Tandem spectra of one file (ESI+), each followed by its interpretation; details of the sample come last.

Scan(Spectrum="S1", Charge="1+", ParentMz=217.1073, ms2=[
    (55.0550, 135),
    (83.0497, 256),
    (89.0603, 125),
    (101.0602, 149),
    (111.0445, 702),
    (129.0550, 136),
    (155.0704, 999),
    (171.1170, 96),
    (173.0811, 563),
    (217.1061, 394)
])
Tentatively Lactone G (AA-DEG), O=C1CCCCC(=O)OCCOCCO1 or a related isomer (C10H16O5, [M+H]+). Confidence 0.60. tR 3.8 min.
Possible structures for C10H16O5 [M+H]+ (probability): Lactone G (AA-DEG), O=C1CCCCC(=O)OCCOCCO1, p=38%; not listed, p=62%
Peak assignments: 55.0550 = C4H7+; 83.0497 = C5H7O+; 89.0603 = C4H9O2+; 101.0602 = C5H9O2+; 111.0445 = C6H7O2+; 129.0550 = C6H9O3+; 155.0704 = C8H11O3+; 173.0811 = C8H13O4+; 217.1061 = C10H17O5+ (precursor)

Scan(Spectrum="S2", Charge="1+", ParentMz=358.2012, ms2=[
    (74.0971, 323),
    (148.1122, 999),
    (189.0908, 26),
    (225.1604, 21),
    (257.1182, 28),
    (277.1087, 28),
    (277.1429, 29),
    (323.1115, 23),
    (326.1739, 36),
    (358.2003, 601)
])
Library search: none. Formula candidates: C21H28NO4+ (58% of fragment height). Assuming C21H28NO4+: assigned ions: 148.1122 C10H14N+, 74.0971 C4H12N+. tR 3.8 min.

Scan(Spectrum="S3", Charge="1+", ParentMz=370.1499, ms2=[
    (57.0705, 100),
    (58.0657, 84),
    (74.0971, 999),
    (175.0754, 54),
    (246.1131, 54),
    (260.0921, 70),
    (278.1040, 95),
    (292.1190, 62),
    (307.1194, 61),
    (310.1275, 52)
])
Ion formula probably C17H24NO8+. Confidence 0.61. tR 3.8 min.
Peak assignments: 57.0705 = C4H9+; 58.0657 = C3H8N+; 74.0971 = C4H12N+; 175.0754 = C11H11O2+; 246.1131 = C14H16NO3+; 260.0921 = C14H14NO4+; 278.1040 = C14H16NO5+; 292.1190 = C15H18NO5+; 307.1194 = C16H19O6+

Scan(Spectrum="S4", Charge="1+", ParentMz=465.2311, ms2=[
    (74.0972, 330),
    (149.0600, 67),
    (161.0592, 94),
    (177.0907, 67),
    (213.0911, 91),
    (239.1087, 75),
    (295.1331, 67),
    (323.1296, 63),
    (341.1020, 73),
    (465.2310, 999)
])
Ion formula probably C19H38NaO11+. This ion alone may not settle the call. tR 3.8 min.

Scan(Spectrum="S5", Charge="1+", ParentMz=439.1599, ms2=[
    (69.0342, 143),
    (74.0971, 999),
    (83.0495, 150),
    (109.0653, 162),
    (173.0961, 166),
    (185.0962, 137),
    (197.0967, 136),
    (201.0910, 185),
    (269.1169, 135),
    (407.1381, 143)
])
Ion formula probably C21H27O10+. Confidence 0.63. tR 3.9 min.
Peak assignments: 69.0342 = C4H5O+; 83.0495 = C5H7O+; 109.0653 = C7H9O+; 173.0961 = C12H13O+; 185.0962 = C13H13O+; 197.0967 = C14H13O+; 201.0910 = C13H13O2+

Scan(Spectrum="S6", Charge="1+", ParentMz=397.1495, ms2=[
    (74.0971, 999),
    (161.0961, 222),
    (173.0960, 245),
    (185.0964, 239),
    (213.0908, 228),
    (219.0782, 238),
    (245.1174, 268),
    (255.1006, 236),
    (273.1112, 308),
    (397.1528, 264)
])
Ion C19H25O9+, likely [M+H]+ of C19H24O9; structure open. Confidence 0.88. tR 3.9 min.
Peak assignments: 161.0961 = C11H13O+; 173.0960 = C12H13O+; 185.0964 = C13H13O+; 213.0908 = C14H13O2+; 245.1174 = C15H17O3+; 397.1528 = C19H25O9+ (precursor)

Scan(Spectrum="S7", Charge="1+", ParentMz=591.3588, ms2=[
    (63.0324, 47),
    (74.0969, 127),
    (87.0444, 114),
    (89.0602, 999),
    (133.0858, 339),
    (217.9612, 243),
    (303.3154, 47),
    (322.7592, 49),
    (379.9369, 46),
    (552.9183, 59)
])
[M+H]+ of C26H54O14, probably HO-PEG13-OH, OCCOCCOCCOCCOCCOCCOCCOCCOCCOCCOCCOCCOCCO. Class: Organooxygen compounds. A better scan would help confirm this. Confidence 0.73. tR 3.9 min.
Possible structures for C26H54O14 [M+H]+ (probability): HO-PEG13-OH, OCCOCCOCCOCCOCCOCCOCCOCCOCCOCCOCCOCCOCCO, p=73%; not listed, p=27%
Peak assignments: 87.0444 = C4H7O2+; 89.0602 = C4H9O2+; 133.0858 = C6H13O3+

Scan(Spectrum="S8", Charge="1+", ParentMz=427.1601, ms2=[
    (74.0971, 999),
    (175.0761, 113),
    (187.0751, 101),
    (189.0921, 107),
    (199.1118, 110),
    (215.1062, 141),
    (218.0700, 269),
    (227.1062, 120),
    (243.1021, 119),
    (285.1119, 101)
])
Composition C20H27O10+; not identified further. A better scan would help confirm this. Some main peaks are unassigned, so the spectrum may be mixed. tR 3.9 min.

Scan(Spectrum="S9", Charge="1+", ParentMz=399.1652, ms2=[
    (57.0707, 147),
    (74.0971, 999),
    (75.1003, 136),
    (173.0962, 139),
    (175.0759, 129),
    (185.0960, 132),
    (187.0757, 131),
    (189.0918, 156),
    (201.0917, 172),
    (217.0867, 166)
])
Ion formula probably C19H27O9+. Confidence 0.60. tR 4.0 min.
Peak assignments: 57.0707 = C4H9+; 173.0962 = C12H13O+; 175.0759 = C11H11O2+; 185.0960 = C13H13O+; 187.0757 = C12H11O2+; 189.0918 = C12H13O2+; 201.0917 = C13H13O2+; 217.0867 = C13H13O3+

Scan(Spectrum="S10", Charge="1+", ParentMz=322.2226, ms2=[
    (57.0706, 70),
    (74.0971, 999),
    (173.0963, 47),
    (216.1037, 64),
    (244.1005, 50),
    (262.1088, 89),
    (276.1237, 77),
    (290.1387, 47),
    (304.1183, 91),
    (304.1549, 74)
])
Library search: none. Formula candidates: C15H32NO6+ (32% of fragment height). Fragments with one fitting formula: 74.0971 C4H12N+, 57.0706 C4H9+. tR 4.0 min.

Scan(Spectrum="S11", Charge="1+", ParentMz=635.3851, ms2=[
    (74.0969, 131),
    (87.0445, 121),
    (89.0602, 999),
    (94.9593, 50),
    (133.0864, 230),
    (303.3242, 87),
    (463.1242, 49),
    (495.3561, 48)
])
[M+H]+ of C28H58O15, probably HO-PEG14-OH, OCCOCCOCCOCCOCCOCCOCCOCCOCCOCCOCCOCCOCCOCCO. Class: Organooxygen compounds. Confidence 0.80. tR 4.1 min.
Possible structures for C28H58O15 [M+H]+ (probability): HO-PEG14-OH, OCCOCCOCCOCCOCCOCCOCCOCCOCCOCCOCCOCCOCCOCCO, p=80%; not listed, p=20%
Peak assignments: 87.0445 = C4H7O2+; 89.0602 = C4H9O2+; 133.0864 = C6H13O3+

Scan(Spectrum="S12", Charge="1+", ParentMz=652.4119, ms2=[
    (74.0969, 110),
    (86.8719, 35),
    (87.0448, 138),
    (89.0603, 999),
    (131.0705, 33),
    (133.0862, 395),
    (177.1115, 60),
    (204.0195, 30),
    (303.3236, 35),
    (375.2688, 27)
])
[M+NH4]+ of C28H58O15, probably HO-PEG14-OH, OCCOCCOCCOCCOCCOCCOCCOCCOCCOCCOCCOCCOCCOCCO. Class: Organooxygen compounds. Confidence 0.85. tR 4.1 min.
Possible structures for C28H58O15 [M+NH4]+ (probability): HO-PEG14-OH, OCCOCCOCCOCCOCCOCCOCCOCCOCCOCCOCCOCCOCCOCCO, p=85%; not listed, p=15%
Peak assignments: 87.0448 = C4H7O2+; 89.0603 = C4H9O2+; 133.0862 = C6H13O3+

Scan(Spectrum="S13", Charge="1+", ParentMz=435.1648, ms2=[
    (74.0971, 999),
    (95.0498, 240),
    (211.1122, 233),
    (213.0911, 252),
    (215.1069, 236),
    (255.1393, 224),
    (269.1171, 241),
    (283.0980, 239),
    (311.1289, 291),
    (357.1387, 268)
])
Ion formula probably C22H27O9+. Confidence 0.58. tR 4.2 min.
Peak assignments: 95.0498 = C6H7O+; 211.1122 = C15H15O+; 213.0911 = C14H13O2+; 215.1069 = C14H15O2+; 255.1393 = C17H19O2+; 283.0980 = C17H15O4+; 311.1289 = C19H19O4+

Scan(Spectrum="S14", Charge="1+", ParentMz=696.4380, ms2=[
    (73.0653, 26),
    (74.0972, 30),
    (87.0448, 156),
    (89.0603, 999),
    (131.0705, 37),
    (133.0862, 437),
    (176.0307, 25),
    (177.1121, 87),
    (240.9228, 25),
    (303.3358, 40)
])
[M+NH4]+ of C30H62O16, probably HO-PEG15-OH, OCCOCCOCCOCCOCCOCCOCCOCCOCCOCCOCCOCCOCCOCCOCCO. Class: Organooxygen compounds. Confidence 0.88. tR 4.2 min.
Possible structures for C30H62O16 [M+NH4]+ (probability): HO-PEG15-OH, OCCOCCOCCOCCOCCOCCOCCOCCOCCOCCOCCOCCOCCOCCOCCO, p=88%; not listed, p=12%
Peak assignments: 87.0448 = C4H7O2+; 89.0603 = C4H9O2+; 133.0862 = C6H13O3+; 177.1121 = C8H17O4+

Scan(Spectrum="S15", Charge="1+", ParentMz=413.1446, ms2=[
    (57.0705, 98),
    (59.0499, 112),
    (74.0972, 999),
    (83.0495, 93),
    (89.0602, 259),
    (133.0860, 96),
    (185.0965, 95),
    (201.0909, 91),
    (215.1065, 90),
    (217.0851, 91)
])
Ion C19H25O10+, likely [M+H]+ of C19H24O10; structure open. Some main peaks are unassigned, so the spectrum may be mixed. tR 4.3 min.

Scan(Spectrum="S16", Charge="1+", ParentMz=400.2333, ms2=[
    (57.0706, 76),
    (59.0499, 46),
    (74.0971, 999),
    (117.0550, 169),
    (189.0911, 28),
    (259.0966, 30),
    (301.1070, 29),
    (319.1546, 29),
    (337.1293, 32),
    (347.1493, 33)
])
Ion formula probably C20H34NO7+. Confidence 0.51. tR 4.3 min.
Peak assignments: 57.0706 = C4H9+; 59.0499 = C3H7O+; 117.0550 = C5H9O3+

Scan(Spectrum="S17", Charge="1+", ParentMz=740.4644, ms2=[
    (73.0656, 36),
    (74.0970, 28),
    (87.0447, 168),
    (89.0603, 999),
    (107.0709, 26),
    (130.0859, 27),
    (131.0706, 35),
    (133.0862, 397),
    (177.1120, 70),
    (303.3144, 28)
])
[M+NH4]+ of C32H66O17, probably HO-PEG16-OH, OCCOCCOCCOCCOCCOCCOCCOCCOCCOCCOCCOCCOCCOCCOCCOCCO. Class: Organooxygen compounds. Confidence 0.84. tR 4.3 min.
Possible structures for C32H66O17 [M+NH4]+ (probability): HO-PEG16-OH, OCCOCCOCCOCCOCCOCCOCCOCCOCCOCCOCCOCCOCCOCCOCCOCCO, p=84%; not listed, p=16%
Peak assignments: 87.0447 = C4H7O2+; 89.0603 = C4H9O2+; 133.0862 = C6H13O3+; 177.1120 = C8H17O4+

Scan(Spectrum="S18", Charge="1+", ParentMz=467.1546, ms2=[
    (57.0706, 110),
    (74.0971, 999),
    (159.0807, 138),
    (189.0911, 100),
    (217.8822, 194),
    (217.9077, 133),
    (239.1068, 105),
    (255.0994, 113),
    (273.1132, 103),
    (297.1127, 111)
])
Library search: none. Formula: undetermined. Fragments with one fitting formula: 159.0807 C11H11O+, 74.0971 C4H12N+. tR 4.4 min.

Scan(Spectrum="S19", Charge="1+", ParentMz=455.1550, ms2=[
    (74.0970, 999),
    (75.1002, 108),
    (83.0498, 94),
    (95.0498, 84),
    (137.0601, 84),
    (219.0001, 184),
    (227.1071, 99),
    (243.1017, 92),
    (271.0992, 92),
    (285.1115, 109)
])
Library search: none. Formula: undetermined. Fragments with one fitting formula: 137.0601 C8H9O2+, 95.0498 C6H7O+, 83.0498 C5H7O+, 74.0970 C4H12N+. tR 4.4 min.

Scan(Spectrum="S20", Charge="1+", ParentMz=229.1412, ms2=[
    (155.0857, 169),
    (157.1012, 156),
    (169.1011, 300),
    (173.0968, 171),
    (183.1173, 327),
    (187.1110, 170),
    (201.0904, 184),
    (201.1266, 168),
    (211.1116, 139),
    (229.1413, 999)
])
Composition C10H22NaO4+; not identified further. This ion alone may not settle the call. Some main peaks are unassigned, so the spectrum may be mixed. tR 4.4 min.

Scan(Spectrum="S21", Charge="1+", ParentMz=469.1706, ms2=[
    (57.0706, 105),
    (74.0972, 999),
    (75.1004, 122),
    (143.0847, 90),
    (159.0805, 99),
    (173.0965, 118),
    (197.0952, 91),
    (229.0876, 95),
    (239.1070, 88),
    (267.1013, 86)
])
Ion formula probably C22H29O11+. This ion alone may not settle the call. Some main peaks are unassigned, so the spectrum may be mixed. tR 4.5 min.

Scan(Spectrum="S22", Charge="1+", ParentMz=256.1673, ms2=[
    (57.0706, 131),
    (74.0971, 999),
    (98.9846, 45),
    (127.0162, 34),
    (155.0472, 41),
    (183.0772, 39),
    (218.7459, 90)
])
Ion formula probably C17H22NO+. Confidence 0.67. tR 4.5 min.
Peak assignments: 57.0706 = C4H9+; 74.0971 = C4H12N+

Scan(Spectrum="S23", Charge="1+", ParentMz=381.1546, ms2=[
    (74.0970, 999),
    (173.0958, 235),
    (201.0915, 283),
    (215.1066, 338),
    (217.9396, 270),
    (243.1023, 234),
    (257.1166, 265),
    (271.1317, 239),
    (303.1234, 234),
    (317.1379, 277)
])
Ion C19H25O8+, likely [M+H]+ of C19H24O8; structure open. Confidence 0.93. tR 4.5 min.
Peak assignments: 173.0958 = C12H13O+; 201.0915 = C13H13O2+; 215.1066 = C14H15O2+; 243.1023 = C15H15O3+; 303.1234 = C17H19O5+

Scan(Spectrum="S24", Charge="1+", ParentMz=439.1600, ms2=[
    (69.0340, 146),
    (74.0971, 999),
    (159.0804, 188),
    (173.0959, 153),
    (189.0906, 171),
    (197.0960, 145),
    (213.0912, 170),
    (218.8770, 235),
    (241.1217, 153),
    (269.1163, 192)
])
Ion formula probably C21H27O10+. tR 4.5 min.

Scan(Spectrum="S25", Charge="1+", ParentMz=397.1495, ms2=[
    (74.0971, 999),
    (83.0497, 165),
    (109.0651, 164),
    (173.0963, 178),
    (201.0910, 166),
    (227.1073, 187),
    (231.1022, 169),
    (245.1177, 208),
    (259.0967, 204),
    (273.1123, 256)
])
Ion C19H25O9+, likely [M+H]+ of C19H24O9; structure open. Confidence 0.89. tR 4.5 min.
Peak assignments: 83.0497 = C5H7O+; 109.0651 = C7H9O+; 173.0963 = C12H13O+; 201.0910 = C13H13O2+; 227.1073 = C15H15O2+; 231.1022 = C14H15O3+; 245.1177 = C15H17O3+; 259.0967 = C15H15O4+; 273.1123 = C16H17O4+

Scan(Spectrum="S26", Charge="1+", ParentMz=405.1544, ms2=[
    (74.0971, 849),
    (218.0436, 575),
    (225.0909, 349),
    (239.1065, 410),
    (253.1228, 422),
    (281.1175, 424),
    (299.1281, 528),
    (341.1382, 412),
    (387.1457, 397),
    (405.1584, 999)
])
Composition C21H25O8+; not identified further. Confidence 0.97. tR 4.5 min.
Peak assignments: 218.0436 = C8H10O7+•; 225.0909 = C15H13O2+; 239.1065 = C16H15O2+; 253.1228 = C17H17O2+; 281.1175 = C18H17O3+; 299.1281 = C18H19O4+; 387.1457 = C21H23O7+; 405.1584 = C21H25O8+ (precursor)

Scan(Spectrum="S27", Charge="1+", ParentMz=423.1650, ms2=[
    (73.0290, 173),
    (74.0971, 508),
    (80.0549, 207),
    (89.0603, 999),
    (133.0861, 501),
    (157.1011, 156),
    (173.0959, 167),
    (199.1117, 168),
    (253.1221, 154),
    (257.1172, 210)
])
Ion formula probably C21H27O9+. Confidence 0.65. tR 4.5 min.
Peak assignments: 73.0290 = C3H5O2+; 89.0603 = C4H9O2+; 133.0861 = C6H13O3+; 157.1011 = C12H13+; 173.0959 = C12H13O+; 199.1117 = C14H15O+; 257.1172 = C16H17O3+

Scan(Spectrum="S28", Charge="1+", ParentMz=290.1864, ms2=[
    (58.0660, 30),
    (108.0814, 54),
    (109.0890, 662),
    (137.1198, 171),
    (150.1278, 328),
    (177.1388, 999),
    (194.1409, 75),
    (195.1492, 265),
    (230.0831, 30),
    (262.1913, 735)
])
Ion formula probably C16H24N3O2+. Confidence 0.81. tR 4.5 min.
Peak assignments: 108.0814 = C7H10N+; 150.1278 = C10H16N+; 177.1388 = C11H17N2+; 195.1492 = C11H19N2O+; 262.1913 = C15H24N3O+

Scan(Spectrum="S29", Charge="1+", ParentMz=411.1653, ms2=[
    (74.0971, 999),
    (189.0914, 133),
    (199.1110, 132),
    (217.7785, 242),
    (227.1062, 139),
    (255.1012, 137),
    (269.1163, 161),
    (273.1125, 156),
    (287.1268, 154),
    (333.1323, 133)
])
Composition C20H27O9+; not identified further. A better scan would help confirm this. tR 4.6 min.

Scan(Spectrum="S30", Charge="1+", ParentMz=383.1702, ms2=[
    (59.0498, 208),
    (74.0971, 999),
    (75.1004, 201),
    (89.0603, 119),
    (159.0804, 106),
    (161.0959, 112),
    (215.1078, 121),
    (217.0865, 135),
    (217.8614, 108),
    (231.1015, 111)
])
Ion C19H27O8+, likely [M+H]+ of C19H26O8; structure open. Some main peaks are unassigned, so the spectrum may be mixed. tR 4.6 min.

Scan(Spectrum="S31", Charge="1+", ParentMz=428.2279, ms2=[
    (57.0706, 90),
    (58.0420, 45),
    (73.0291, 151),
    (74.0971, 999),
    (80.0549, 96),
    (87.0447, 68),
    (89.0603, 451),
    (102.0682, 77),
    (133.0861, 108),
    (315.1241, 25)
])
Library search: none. Formula candidates: C21H34NO8+ (61% of fragment height). Assuming C21H34NO8+: main product ions: 133.0861 C6H13O3+, 89.0603 C4H9O2+, 87.0447 C4H7O2+, 73.0291 C3H5O2+, 57.0706 C4H9+. tR 4.6 min.

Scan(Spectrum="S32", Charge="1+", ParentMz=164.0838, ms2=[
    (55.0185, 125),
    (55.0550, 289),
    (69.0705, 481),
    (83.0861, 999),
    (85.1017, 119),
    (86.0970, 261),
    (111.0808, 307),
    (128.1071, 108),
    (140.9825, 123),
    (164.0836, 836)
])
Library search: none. Formula candidates: C7H15ClNO+ (56% of fragment height). Mass differences fit HCl to 128.1071. Fragments with one fitting formula: 128.1071 C7H14NO+, 111.0808 C7H11O+, 86.0970 C5H12N+, 85.1017 C6H13+, 83.0861 C6H11+, 69.0705 C5H9+, 55.0185 C3H3O+. Often a marker: 86.0970 (leucine or isoleucine immonium); isomers are possible. tR 4.6 min.

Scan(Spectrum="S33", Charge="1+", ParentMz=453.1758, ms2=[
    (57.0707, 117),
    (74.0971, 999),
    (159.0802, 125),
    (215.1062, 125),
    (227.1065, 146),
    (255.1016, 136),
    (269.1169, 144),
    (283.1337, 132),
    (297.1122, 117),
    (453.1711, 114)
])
Ion formula probably C22H29O10+. tR 4.7 min.

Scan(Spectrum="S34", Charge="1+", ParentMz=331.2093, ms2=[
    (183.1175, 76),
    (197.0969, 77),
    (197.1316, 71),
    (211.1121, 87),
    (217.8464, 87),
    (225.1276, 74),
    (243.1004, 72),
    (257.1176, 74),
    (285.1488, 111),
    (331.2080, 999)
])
Reads as calcium adduct ion (CaC15H35N2OS+). Confidence 0.58. tR 4.8 min.

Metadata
Source given for the study: environmental samples
Acquired on: Q Exactive HF
Preparation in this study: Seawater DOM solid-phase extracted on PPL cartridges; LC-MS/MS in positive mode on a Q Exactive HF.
Extract: PPL solid-phase extraction
Setting: ocean cast 43
Material: seawater dissolved organic matter
Method: LC-MS/MS positive mode, Q Exactive HF
Study: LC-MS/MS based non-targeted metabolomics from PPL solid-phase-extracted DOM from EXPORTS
Keywords: DOM, LC-MS/MS
